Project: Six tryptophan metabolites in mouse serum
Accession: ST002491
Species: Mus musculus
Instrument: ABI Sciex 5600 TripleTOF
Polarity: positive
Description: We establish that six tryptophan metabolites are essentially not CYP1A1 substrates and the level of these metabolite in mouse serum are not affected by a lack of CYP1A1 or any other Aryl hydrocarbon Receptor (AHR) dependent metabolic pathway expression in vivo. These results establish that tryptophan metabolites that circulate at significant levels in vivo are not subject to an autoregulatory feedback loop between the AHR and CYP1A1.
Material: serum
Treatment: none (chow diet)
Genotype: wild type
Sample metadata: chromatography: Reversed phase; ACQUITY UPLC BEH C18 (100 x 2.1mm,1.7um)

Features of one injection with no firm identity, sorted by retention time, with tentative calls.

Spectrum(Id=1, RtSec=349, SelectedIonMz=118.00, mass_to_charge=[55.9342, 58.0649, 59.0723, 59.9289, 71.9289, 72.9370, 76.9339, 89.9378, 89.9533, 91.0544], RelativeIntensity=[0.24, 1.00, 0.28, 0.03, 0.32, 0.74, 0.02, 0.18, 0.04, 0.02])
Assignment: Likely inorganic or metal-containing ion. (p = 0.80)

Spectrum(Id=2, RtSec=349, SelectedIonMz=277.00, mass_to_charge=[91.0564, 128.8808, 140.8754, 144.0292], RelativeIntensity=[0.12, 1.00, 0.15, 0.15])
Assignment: Likely inorganic or metal-containing ion. A better scan would help confirm this. (p = 0.78)

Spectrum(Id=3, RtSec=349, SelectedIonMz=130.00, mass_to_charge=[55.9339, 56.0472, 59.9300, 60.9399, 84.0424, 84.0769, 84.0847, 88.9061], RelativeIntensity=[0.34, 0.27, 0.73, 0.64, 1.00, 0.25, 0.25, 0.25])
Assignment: Likely inorganic or metal-containing ion. (p = 0.80)

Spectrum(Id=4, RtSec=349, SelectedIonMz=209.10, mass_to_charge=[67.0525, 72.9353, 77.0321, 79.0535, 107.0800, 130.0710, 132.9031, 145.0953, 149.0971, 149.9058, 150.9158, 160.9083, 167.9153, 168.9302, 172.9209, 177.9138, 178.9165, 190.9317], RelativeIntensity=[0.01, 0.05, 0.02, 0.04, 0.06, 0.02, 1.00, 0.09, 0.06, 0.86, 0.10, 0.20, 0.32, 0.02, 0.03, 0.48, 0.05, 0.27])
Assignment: Likely inorganic or metal-containing ion. (p = 0.80)

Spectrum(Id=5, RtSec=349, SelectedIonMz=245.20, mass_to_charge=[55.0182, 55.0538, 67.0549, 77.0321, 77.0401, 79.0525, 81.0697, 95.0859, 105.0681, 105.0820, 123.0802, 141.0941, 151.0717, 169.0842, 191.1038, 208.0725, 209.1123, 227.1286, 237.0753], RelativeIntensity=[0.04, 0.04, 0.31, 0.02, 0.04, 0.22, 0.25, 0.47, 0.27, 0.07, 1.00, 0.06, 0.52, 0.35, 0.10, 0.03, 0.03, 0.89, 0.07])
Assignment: Fragments with one fitting formula: 95.0859 C7H11+, 81.0697 C6H9+.

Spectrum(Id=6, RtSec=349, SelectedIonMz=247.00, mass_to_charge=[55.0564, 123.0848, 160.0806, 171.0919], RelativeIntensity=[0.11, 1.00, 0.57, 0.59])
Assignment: Likely inorganic or metal-containing ion. A better scan would help confirm this. (p = 0.78)

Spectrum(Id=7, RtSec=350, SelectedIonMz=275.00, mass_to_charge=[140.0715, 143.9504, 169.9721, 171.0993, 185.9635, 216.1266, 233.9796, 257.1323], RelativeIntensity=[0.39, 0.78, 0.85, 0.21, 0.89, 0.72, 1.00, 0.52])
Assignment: Likely inorganic or metal-containing ion. A better scan would help confirm this. (p = 0.78)

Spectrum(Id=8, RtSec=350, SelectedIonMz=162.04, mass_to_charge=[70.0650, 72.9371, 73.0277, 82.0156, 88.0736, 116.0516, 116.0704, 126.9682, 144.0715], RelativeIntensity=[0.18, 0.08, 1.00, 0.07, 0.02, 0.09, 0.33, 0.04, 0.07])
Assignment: Not annotated.

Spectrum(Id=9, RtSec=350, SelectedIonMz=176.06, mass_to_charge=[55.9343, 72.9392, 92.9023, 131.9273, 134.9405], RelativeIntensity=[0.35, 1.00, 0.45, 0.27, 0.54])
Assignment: Likely inorganic or metal-containing ion. A better scan would help confirm this. (p = 0.78)

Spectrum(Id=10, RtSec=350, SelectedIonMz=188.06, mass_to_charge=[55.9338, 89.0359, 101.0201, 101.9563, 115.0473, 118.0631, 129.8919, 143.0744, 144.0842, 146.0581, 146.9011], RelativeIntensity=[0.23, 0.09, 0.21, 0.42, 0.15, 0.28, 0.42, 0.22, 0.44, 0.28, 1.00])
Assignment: Likely inorganic or metal-containing ion. A better scan would help confirm this. (p = 0.78)

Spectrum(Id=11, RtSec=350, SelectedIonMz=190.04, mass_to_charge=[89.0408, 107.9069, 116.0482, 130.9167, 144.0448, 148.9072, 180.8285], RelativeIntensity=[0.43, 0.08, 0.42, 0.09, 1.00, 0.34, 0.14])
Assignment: Likely inorganic or metal-containing ion. A better scan would help confirm this. (p = 0.78)

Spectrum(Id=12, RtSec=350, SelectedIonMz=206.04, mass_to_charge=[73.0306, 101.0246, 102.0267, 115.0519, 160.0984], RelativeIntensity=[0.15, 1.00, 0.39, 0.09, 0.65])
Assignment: Likely siloxane background ion. A better scan would help confirm this. (p = 0.93)

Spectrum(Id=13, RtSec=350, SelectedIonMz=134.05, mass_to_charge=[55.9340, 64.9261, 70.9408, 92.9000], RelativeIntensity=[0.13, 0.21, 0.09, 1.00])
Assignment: Likely inorganic or metal-containing ion. (p = 0.80)

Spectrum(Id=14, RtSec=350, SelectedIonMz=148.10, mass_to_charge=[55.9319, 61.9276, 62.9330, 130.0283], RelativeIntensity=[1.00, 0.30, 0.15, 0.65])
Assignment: Likely inorganic or metal-containing ion. A better scan would help confirm this. (p = 0.77)

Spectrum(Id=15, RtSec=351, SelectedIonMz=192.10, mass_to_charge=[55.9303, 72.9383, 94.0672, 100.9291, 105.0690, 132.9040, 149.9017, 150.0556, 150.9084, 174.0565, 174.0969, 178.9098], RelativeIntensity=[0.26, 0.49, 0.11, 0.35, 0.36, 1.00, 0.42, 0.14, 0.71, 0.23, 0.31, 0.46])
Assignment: Likely inorganic or metal-containing ion. A better scan would help confirm this. (p = 0.78)
